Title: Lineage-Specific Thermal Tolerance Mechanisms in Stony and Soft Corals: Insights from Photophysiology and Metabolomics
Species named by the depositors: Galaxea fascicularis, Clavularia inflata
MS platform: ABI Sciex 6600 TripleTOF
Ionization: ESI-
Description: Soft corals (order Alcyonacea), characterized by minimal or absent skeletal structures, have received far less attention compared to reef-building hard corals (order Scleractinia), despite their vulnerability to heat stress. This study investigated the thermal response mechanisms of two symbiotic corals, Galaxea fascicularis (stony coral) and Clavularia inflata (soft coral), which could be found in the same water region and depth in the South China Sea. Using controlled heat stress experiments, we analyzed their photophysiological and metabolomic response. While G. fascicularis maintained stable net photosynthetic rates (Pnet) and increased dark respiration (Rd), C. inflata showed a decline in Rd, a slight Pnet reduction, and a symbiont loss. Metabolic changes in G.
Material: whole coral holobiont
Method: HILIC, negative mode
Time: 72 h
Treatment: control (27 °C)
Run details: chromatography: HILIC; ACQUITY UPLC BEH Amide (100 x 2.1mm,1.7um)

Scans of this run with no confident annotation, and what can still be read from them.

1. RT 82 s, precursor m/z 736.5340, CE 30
(59.0131;15) [C2H3O2-]
(71.0113;8)
(89.0237;56) [C3H5O3-]
(113.0253;19) [C5H5O3-]
(119.0349;33) [C4H7O4-]
(131.0366;9)
(143.0378;19)
(149.0472;10)
(161.0467;15) [C6H9O5-]
(179.0556;71) [C6H11O6-]
(196.0643;9)
(303.2356;7)
(322.2787;9)
(556.4688;193) [C36H62NO3-]
(574.4838;9) [C36H64NO4-]
(736.5336;1000) [C42H74NO9- (precursor)]
Annotation: Best ion formula, uncertain: C42H74NO9-. Estimated probability 0.58.

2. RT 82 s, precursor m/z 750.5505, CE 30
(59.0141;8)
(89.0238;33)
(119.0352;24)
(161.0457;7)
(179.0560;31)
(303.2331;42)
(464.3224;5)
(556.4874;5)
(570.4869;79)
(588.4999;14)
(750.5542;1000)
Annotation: Precursor loses C6H10O5 to 588.4999, C6H12O6 to 570.4869. Tentative formulas, best first: C43H76NO9- 0.61; C43H77NO7P- 0.09. The first would be C43H77NO9 as [M-H]-. Under C43H76NO9-: fragment formulas: 588.4999 C37H66NO4-, 570.4869 C37H64NO3-, 556.4874 C40H62N-, 464.3224 C23H46NO8-, 303.2331 C20H31O2-, 179.0560 C6H11O6-, 161.0457 C6H9O5-, 119.0352 C4H7O4-, 89.0238 C3H5O3-, 59.0141 C2H3O2-.

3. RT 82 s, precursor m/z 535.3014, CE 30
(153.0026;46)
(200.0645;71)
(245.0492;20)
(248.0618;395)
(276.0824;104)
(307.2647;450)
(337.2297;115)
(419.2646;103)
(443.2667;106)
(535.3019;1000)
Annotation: Best ion formula, uncertain: C26H48O9P-. This scan alone may not settle the call.

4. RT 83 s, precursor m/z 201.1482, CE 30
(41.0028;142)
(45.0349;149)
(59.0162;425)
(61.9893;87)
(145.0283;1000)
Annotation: Fragments with one fitting formula: 45.0349 C2H5O-, 41.0028 C2HO-. The spectrum may be mixed.

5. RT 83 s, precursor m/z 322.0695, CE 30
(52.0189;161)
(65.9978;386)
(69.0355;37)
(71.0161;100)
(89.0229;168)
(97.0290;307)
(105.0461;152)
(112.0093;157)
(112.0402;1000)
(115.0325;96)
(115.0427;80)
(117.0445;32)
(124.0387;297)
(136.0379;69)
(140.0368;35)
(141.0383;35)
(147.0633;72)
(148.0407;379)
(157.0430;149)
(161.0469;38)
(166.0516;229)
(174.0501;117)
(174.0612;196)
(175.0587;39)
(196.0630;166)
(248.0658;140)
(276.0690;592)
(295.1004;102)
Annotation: Fragments with one fitting formula: 89.0229 C3H5O3-, 52.0189 C3H2N-. Commonly read as 89.0229 (lactate), though other structures fit.

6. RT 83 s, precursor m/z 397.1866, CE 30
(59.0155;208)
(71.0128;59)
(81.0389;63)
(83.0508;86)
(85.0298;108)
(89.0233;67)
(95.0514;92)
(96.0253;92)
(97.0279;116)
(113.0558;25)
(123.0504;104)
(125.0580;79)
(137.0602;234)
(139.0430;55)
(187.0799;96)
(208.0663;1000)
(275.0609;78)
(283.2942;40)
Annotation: Best ion formula, uncertain: C20H29O8-. This scan alone may not settle the call. Much of the strong signal is not assigned to this ion.

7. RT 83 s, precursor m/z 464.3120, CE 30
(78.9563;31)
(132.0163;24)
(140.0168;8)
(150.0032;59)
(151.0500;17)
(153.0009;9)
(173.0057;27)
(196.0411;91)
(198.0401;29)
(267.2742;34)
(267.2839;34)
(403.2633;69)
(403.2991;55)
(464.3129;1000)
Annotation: Composition C23H47NO6P-; not identified further. This scan alone may not settle the call.

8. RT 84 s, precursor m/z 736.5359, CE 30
(59.0145;18) [C2H3O2-]
(89.0249;33) [C3H5O3-]
(101.0239;11) [C4H5O3-]
(113.0231;6) [C5H5O3-]
(119.0336;44) [C4H7O4-]
(143.0343;6) [C6H7O4-]
(161.0424;22)
(179.0589;45)
(303.2301;15) [C20H31O2-]
(322.2767;17) [C20H36NO2-]
(450.2772;5)
(556.4661;141)
(574.4561;6) [C39H60NO2-]
(574.4886;18) [C36H64NO4-]
(734.1956;7)
(736.5409;1000) [C42H74NO9- (precursor)]
Annotation: Best ion formula, uncertain: C42H74NO9-. Class: Sphingolipids. Estimated probability 0.84.

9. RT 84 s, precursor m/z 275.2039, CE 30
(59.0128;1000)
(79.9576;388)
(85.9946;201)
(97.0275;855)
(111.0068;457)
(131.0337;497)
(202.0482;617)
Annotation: Best ion formula, uncertain: C18H27O2-. This scan alone may not settle the call. Much of the strong signal is not assigned to this ion. The spectrum may be mixed.

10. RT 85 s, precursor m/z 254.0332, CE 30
(45.0000;63)
(61.9854;148)
(63.9642;150)
(65.9991;1000) [C3NO-]
(78.9881;208)
(79.9576;210)
(80.9655;63) [HO3S-]
(98.0256;418) [C4H4NO2-]
(136.0157;55)
(136.9933;604)
(154.0198;407)
(175.0113;248)
(179.9956;315) [C4H6NO5S- (C3H6O2 lost)]
(254.0355;449) [C7H12NO7S- (precursor)]
Annotation: Best ion formula, uncertain: C7H12NO7S-. Estimated probability 0.84.

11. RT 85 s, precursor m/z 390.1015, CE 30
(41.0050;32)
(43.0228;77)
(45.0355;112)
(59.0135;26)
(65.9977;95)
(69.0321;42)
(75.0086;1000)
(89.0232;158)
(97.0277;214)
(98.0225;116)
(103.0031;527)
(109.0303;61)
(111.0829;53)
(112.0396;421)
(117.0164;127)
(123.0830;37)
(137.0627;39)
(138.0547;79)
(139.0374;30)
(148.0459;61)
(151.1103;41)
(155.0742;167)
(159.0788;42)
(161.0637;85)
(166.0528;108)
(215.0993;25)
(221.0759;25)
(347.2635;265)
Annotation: Fragments with one fitting formula: 111.0829 C7H11O-, 103.0031 C3H3O4-, 89.0232 C3H5O3-, 75.0086 C2H3O3-, 45.0355 C2H5O-. Commonly read as 89.0232 (lactate), though other structures fit.

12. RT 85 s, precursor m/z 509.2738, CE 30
(113.0252;30)
(119.0386;31)
(131.0361;27)
(134.0499;38)
(149.1292;46)
(161.0452;62) [C6H9O5-]
(179.0533;53)
(229.1944;180) [C17H25-]
(253.0914;1000) [C9H17O8-]
(273.1866;311) [C18H25O2-]
(281.2478;361) [C18H33O2-]
Annotation: Likely the lipid MGMG 18:5 (C27H42O9, [M-H]-). Estimated probability 0.79.

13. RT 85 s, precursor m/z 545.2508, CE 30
(196.0672;103)
(249.1853;1000) [C16H25O2-]
(253.0890;44) [C16H13O3-]
(253.0982;146) [C14H18ClO2-]
(275.1992;92) [C18H27O2-]
(347.2553;171) [C22H35O3-]
Annotation: Likely the lipid MGMG 18:5 (C27H42O9, [M+Cl]-). Another ion of the same compound would help confirm this. Estimated probability 0.74.

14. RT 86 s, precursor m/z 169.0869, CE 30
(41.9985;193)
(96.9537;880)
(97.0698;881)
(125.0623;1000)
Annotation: Best ion formula, uncertain: C9H13O3-. This scan alone may not settle the call. Much of the strong signal is not assigned to this ion. The spectrum may be mixed.

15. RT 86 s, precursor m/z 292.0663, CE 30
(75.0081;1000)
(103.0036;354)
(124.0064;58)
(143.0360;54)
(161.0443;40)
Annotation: Fragments with one fitting formula: 103.0036 C3H3O4-, 75.0081 C2H3O3-. Tentative formulas, best first: C14H14NO4S- 0.27.

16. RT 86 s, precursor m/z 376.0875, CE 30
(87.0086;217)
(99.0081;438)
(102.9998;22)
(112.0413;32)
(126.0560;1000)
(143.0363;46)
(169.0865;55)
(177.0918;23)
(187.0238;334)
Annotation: Fragments with one fitting formula: 87.0086 C3H3O3-. Tentative formulas, best first: C18H18NO6S- 0.15. The spectrum may be mixed.

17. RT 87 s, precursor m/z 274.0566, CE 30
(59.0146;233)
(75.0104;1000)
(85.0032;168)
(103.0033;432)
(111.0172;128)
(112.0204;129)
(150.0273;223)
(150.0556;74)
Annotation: Fragments with one fitting formula: 103.0033 C3H3O4-, 59.0146 C2H3O2-.

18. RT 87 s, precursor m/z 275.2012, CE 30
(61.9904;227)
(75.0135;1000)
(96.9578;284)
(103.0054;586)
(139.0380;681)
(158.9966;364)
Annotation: Best ion formula, uncertain: C18H27O2-. This scan alone may not settle the call. Much of the strong signal is not assigned to this ion. The spectrum may be mixed.

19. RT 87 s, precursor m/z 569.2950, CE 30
(161.0458;30)
(175.1469;27)
(229.1952;100) [C17H25-]
(253.0931;1000) [C9H17O8-]
(273.1811;442)
Annotation: Best ion formula, uncertain: C29H45O11-. Estimated probability 0.66.
